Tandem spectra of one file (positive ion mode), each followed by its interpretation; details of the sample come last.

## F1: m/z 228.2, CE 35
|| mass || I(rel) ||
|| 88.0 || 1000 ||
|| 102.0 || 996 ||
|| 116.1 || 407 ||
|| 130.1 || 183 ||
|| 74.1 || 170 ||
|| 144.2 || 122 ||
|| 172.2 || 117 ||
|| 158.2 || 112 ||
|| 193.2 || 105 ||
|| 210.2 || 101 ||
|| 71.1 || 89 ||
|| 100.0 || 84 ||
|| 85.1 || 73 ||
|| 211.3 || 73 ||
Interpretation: Tentative composition C14H30NO+. This spectrum alone may not be enough to confirm it. RT = 15.0 min

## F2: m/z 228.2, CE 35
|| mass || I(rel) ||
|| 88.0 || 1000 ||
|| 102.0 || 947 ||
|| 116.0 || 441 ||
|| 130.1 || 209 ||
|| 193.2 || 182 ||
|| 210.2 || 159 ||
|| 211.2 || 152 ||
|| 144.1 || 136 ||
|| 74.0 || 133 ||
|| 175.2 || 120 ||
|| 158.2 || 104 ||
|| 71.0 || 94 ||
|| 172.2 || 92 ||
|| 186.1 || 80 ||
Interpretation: Tentative composition C14H30NO+. This spectrum alone may not be enough to confirm it. RT = 15.1 min

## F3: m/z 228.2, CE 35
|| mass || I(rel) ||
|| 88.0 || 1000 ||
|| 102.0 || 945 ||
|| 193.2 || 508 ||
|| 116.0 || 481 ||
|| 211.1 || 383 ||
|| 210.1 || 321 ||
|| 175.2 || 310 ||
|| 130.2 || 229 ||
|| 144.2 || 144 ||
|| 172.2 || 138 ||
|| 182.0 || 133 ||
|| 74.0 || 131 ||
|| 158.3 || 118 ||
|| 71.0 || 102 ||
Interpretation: Tentative composition C14H30NO+. This spectrum alone may not be enough to confirm it. RT = 15.1 min

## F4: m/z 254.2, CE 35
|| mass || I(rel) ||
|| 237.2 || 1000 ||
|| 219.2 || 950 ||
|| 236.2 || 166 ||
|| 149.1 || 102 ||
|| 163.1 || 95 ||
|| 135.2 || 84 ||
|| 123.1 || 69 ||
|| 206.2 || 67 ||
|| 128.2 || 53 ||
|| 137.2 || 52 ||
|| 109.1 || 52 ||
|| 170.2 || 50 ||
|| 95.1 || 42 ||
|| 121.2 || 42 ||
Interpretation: Tentative composition C16H32NO+. This spectrum alone may not be enough to confirm it. RT = 15.3 min

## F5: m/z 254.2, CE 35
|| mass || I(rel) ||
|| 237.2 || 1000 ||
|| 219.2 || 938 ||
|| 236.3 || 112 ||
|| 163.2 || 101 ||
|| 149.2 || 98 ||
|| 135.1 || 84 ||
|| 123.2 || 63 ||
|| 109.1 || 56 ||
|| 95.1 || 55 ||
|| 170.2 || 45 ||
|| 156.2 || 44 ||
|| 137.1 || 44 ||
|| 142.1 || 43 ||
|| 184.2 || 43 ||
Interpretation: Tentative composition C16H32NO+. This spectrum alone may not be enough to confirm it. RT = 15.3 min

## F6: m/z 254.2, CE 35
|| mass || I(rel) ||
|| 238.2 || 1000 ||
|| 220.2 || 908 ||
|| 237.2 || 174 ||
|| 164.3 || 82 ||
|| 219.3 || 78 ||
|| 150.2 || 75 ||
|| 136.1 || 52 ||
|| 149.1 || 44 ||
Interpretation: Tentative composition C16H32NO+. This spectrum alone may not be enough to confirm it. RT = 15.4 min

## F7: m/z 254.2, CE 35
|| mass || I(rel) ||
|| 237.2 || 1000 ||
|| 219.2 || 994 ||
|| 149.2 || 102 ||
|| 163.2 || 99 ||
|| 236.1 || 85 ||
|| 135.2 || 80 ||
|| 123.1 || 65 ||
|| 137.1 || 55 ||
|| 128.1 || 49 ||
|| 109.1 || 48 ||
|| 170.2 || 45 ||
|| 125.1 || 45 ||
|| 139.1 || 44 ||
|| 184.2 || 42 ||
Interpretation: Tentative composition C16H32NO+. This spectrum alone may not be enough to confirm it. RT = 15.4 min

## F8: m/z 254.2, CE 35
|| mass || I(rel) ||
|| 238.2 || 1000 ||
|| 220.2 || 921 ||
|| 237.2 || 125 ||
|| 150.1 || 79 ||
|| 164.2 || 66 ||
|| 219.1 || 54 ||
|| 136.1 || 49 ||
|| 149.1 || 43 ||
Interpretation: Tentative composition C16H32NO+. This spectrum alone may not be enough to confirm it. RT = 15.4 min
